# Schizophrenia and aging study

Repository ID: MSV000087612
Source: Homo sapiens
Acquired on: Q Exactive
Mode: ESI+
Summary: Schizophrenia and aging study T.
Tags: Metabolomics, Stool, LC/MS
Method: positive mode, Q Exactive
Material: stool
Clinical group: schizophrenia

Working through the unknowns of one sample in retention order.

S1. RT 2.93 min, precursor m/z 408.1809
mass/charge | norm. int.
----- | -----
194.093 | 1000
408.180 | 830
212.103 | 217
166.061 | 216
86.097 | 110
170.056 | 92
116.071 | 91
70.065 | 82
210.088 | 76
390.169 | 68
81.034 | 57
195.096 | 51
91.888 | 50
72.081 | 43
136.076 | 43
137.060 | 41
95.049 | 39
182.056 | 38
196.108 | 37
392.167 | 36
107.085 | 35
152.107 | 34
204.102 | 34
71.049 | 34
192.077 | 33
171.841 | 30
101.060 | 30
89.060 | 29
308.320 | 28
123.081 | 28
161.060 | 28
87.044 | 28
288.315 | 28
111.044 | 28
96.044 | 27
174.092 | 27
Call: Small ions: 170.056 C6H8N3O3+, 116.071 C5H10NO2+, 86.097 C5H12N+, 81.034 C5H5O+, 70.065 C4H8N+. Tentative formulas, best first: C16H30N3O7S+, score 0.11. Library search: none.

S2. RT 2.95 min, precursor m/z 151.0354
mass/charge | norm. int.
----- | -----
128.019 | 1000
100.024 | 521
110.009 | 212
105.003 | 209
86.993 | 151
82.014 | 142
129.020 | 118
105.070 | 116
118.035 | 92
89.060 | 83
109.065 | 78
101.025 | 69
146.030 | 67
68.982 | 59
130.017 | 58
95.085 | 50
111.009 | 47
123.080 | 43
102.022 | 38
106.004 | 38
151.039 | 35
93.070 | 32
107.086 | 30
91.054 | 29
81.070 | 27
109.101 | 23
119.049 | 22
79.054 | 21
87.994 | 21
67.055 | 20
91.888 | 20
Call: Likely magnesium adduct ion: MgC5H7N2O2+.

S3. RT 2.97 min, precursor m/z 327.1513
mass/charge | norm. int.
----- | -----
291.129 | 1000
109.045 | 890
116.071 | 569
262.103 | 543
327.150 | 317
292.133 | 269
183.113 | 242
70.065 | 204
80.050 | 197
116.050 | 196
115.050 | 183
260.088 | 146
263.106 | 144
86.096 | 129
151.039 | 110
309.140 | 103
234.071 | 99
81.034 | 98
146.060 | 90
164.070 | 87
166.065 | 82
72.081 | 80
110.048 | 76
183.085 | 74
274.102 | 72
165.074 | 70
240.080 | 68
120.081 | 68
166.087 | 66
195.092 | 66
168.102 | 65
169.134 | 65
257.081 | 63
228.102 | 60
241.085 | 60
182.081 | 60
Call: Tentatively N#Cc1ccc2c(c1)COC2(CCCNCO)c1ccc(F)cc1 or a related isomer (C19H19FN2O2, [M+H]+). Likely class: Benzene and substituted derivatives.
Annotated peaks: 327.150 = precursor | 309.140 = C19H18FN2O+ (loss of H2O) | 291.129 = C19H16FN2+ (loss of 2 H2O) | 274.102 = C19H13FN+ (loss of 2 H2O + NH3) | 262.103 = C18H13FN+ (loss of CH7NO2) | 260.088 = C18H11FN+ (loss of CH9NO2) | 234.071 = C16H9FN+ (loss of C3H11NO2) | 228.102 = C14H14NO2+ (loss of C5H6FN) | 183.113 = C9H15N2O2+ | 168.102 = C9H14NO2+ | 166.087 = C9H12NO2+ | 166.065 = C12H8N+ | 164.070 = C9H10NO2+ | 120.081 = C8H10N+ | 116.071 = C5H10NO2+ | 116.050 = C8H6N+ | 115.050 = C4H7N2O2+ | 109.045 = C7H6F+ | 86.096 = C5H12N+ | 81.034 = C5H5O+ | 80.050 = C5H6N+ | 72.081 = C4H10N+ | 70.065 = C4H8N+
Candidates for C19H19FN2O2 [M+H]+, with the chance of each: 0.32 N#Cc1ccc2c(c1)COC2(CCCNCO)c1ccc(F)cc1 | 0.06 CN(O)CCCC1(c2ccc(F)cc2)OCc2cc(C#N)ccc21 (in silico) | 0.62 not listed
